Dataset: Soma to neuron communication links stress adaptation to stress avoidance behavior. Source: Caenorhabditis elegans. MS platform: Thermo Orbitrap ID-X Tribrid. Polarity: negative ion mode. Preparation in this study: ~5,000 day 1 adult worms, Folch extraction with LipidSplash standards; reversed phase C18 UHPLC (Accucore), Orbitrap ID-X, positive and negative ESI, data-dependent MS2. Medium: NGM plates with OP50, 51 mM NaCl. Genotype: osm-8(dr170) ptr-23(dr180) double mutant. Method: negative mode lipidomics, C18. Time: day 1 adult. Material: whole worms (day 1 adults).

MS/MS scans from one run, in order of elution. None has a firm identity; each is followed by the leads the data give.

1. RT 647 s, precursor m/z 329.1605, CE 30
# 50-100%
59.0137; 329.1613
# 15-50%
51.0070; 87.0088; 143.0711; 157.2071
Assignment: Best ion formula, uncertain: C16H25O7-. The spectrum may be mixed.
Peaks:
- m/z 329.1613 precursor
- m/z 143.0711 C7H11O3-
- m/z 87.0088 C3H3O3-
- m/z 59.0137 C2H3O2-

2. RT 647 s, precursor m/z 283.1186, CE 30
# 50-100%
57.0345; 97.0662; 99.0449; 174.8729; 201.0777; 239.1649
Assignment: Ion formula C14H19O6-; adduct and structure open. This scan alone may not settle the call. The spectrum may be mixed.
Peaks:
- m/z 201.0777 C9H13O5- (loss of C5H6O)
- m/z 99.0449 C5H7O2-
- m/z 97.0662 C6H9O-
- m/z 57.0345 C3H5O-

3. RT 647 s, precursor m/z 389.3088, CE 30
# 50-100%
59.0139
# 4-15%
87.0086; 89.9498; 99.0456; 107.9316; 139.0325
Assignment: Formula candidates: C22H45O3S-, score 0.22. The spectrum may be mixed.

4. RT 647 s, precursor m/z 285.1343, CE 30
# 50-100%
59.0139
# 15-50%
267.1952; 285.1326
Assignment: Ion formula C14H21O6-; adduct and structure open. This scan alone may not settle the call. The spectrum may be mixed.
Peaks:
- m/z 285.1326 precursor
- m/z 59.0139 C2H3O2-

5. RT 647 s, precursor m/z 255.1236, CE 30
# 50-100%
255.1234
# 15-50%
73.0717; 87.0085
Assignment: Best ion formula, uncertain: C13H19O5-. This scan alone may not settle the call. The spectrum may be mixed.
Peaks:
- m/z 255.1234 precursor
- m/z 87.0085 C3H3O3-

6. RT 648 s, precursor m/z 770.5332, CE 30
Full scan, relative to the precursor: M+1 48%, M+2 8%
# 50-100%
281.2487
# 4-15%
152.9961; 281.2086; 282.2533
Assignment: Best ion formula, uncertain: C42H77NO9P-.
Peaks:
- m/z 281.2487 C18H33O2-
- m/z 152.9961 C3H6O5P-

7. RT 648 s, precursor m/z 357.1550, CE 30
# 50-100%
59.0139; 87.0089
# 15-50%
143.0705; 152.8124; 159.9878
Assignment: Best ion formula, uncertain: C17H25O8-. The spectrum may be mixed.
Peaks:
- m/z 143.0705 C7H11O3-
- m/z 87.0089 C3H3O3-
- m/z 59.0139 C2H3O2-

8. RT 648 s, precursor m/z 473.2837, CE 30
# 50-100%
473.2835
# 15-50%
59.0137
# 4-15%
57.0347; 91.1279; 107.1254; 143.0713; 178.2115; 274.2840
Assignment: Formula candidates: C27H41N2O3S-, score 0.27. The spectrum may be mixed.

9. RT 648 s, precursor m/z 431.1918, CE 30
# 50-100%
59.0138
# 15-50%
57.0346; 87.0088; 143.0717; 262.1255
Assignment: Best ion formula, uncertain: C20H31O10-. The spectrum may be mixed.
Peaks:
- m/z 143.0717 C7H11O3-
- m/z 87.0088 C3H3O3-
- m/z 59.0138 C2H3O2-
- m/z 57.0346 C3H5O-

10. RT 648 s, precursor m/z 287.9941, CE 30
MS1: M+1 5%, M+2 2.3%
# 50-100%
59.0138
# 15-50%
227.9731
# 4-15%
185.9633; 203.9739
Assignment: Neutral losses: C2H4O2 to 227.9731. Formula candidates: C8H8N3O5P2-, score 0.64; C6H11NO8PS-, score 0.25. If right, neutral C8H9N3O5P2, [M-H]-. Assuming C8H8N3O5P2-: assigned ions: 227.9731 C6H4N3O3P2-, 203.9739 C4H4N3O3P2-, 59.0138 C2H3O2-.

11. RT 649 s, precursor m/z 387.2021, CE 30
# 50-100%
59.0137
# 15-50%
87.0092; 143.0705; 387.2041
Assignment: Best ion formula, uncertain: C19H31O8-. The spectrum may be mixed.
Peaks:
- m/z 387.2041 precursor
- m/z 143.0705 C7H11O3-
- m/z 87.0092 C3H3O3-
- m/z 59.0137 C2H3O2-

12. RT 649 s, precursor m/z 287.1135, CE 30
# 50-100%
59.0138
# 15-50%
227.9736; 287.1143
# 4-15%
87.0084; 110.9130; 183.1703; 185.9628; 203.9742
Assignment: Best ion formula, uncertain: C13H19O7-. The spectrum may be mixed.
Peaks:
- m/z 287.1143 precursor
- m/z 87.0084 C3H3O3-
- m/z 59.0138 C2H3O2-

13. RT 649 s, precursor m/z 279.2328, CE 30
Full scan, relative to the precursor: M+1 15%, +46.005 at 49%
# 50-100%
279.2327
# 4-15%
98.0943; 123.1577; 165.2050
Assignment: Best ion formula, uncertain: C18H31O2-. This ion alone may not settle the call.

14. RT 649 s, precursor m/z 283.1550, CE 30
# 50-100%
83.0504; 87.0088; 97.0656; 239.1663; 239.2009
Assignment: Best ion formula, uncertain: C15H23O5-. The spectrum may be mixed.
Structure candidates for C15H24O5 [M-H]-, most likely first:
- Dihydroartemisinin, CC1CCC2C(C)C(O)OC3OC4(C)CCC1C32OO4, p=0.24
- CC1CCC2C(C)CCC3C(C)C(=O)OC(O1)C23OO, p=0.05
- something else, p=0.71
Peaks:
- m/z 97.0656 C6H9O-
- m/z 87.0088 C3H3O3-
- m/z 83.0504 C5H7O-

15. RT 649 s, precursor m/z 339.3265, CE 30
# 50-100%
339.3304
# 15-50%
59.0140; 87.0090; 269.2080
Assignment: Best ion formula, uncertain: C22H43O2-. The spectrum may be mixed.

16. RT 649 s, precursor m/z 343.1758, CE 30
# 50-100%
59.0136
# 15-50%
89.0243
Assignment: Ion formula C17H27O7-; adduct and structure open. This scan alone may not settle the call. The spectrum may be mixed.
Peaks:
- m/z 89.0243 C3H5O3-
- m/z 59.0136 C2H3O2-

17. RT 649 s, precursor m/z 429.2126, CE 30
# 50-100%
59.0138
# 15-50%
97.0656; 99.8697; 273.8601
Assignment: Best ion formula, uncertain: C21H33O9-. The spectrum may be mixed.
Peaks:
- m/z 97.0656 C6H9O-
- m/z 59.0138 C2H3O2-

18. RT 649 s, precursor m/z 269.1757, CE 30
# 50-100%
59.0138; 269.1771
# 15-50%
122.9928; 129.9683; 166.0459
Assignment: Best ion formula, uncertain: C15H25O4-. The spectrum may be mixed.

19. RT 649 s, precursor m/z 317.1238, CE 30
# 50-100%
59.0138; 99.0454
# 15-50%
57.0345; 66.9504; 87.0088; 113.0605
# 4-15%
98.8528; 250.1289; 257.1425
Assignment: Best ion formula, uncertain: C14H21O8-. The spectrum may be mixed.
Peaks:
- m/z 113.0605 C6H9O2-
- m/z 99.0454 C5H7O2-
- m/z 87.0088 C3H3O3-
- m/z 59.0138 C2H3O2-
- m/z 57.0345 C3H5O-

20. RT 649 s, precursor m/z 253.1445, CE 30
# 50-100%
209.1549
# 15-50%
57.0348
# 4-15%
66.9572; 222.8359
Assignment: [M-H]- of C14H22O4; a weak lead is C=C1C(=O)OC(CCCCCCCC)C1C(=O)O or something close to it. Class: Lactones. The spectrum may be mixed.
Structure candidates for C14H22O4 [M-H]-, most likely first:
- C=C1C(=O)OC(CCCCCCCC)C1C(=O)O, p=0.32
- something else, p=0.68
Peaks:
- m/z 209.1549 C13H21O2- (loss of CO2)
- m/z 57.0348 C3H5O-

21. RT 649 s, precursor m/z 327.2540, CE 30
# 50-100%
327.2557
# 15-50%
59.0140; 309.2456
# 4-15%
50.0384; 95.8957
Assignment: Ion formula C19H35O4-; adduct and structure open. The spectrum may be mixed.

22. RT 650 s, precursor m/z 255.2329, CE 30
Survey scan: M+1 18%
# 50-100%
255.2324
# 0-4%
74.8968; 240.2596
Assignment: Best ion formula, uncertain: C16H31O2-. This scan alone may not settle the call.

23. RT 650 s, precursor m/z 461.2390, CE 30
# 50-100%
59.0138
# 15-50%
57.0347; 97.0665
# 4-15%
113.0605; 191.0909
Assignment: Best ion formula, uncertain: C22H37O10-. The spectrum may be mixed.
Peaks:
- m/z 113.0605 C6H9O2-
- m/z 97.0665 C6H9O-
- m/z 59.0138 C2H3O2-
- m/z 57.0347 C3H5O-

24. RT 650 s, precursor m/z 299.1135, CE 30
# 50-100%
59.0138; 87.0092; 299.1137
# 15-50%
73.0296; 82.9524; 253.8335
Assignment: Best ion formula, uncertain: C14H19O7-. The spectrum may be mixed.
Peaks:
- m/z 299.1137 precursor
- m/z 87.0092 C3H3O3-
- m/z 73.0296 C3H5O2-
- m/z 59.0138 C2H3O2-

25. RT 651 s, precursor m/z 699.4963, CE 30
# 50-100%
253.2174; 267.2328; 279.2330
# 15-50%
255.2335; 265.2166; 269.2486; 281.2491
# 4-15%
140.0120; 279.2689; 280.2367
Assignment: Likely formula C39H73O8P ([M-H]-, ion C39H72O8P-). Class: Glycerophospholipids.
Structure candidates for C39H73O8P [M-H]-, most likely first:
- CCCCCC=CCC=CCCCCCCCC(=O)OC(COC(=O)CCCCCCCCCCCCCCCC)COP(=O)(O)OC, p=0.30
- CCCCCCCC=CCCCCCCCC(=O)OC(COC(=O)CCCCCCCC=CCCCCCCCC)COP(=O)(O)OC, p=0.10
- CCCCC=CCC=CCCCCCCCC(=O)OC(COC(=O)CCCCCCCCCCCCCCCC)COP(=O)(O)OCC, p=0.07
- something else, p=0.53
Peaks:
- m/z 281.2491 C18H33O2-
- m/z 279.2689 C19H35O-
- m/z 279.2330 C18H31O2-
- m/z 269.2486 C17H33O2-
- m/z 267.2328 C17H31O2-
- m/z 265.2166 C17H29O2-
- m/z 255.2335 C16H31O2-
- m/z 253.2174 C16H29O2-

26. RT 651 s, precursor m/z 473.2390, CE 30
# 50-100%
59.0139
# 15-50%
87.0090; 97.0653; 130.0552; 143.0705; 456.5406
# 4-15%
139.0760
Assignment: Best ion formula, uncertain: C23H37O10-. This ion alone may not settle the call. The spectrum may be mixed.
Peaks:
- m/z 143.0705 C7H11O3-
- m/z 139.0760 C8H11O2-
- m/z 97.0653 C6H9O-
- m/z 87.0090 C3H3O3-
- m/z 59.0139 C2H3O2-

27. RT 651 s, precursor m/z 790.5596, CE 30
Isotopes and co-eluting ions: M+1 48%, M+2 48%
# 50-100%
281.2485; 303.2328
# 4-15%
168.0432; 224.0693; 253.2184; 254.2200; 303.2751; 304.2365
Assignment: Tentatively the lipid PC 33:1 (C41H80NO8P, [M+HCOO]-).
Peaks:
- m/z 303.2328 C20H31O2-
- m/z 281.2485 C18H33O2-
- m/z 224.0693 C7H15NO5P-
- m/z 168.0432 C4H11NO4P-

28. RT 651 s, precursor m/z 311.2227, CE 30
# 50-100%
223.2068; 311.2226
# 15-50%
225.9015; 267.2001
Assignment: Best ion formula, uncertain: C18H31O4-. The spectrum may be mixed.

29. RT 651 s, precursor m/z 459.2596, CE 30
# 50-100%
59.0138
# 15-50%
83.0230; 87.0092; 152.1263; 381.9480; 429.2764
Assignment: Best ion formula, uncertain: C23H39O9-. This scan alone may not settle the call. The spectrum may be mixed.
Peaks:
- m/z 87.0092 C3H3O3-
- m/z 59.0138 C2H3O2-

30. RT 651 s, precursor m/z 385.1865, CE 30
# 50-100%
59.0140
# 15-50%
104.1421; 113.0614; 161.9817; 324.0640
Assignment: Best ion formula, uncertain: C19H29O8-. The spectrum may be mixed.
Peaks:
- m/z 113.0614 C6H9O2-
- m/z 59.0140 C2H3O2-
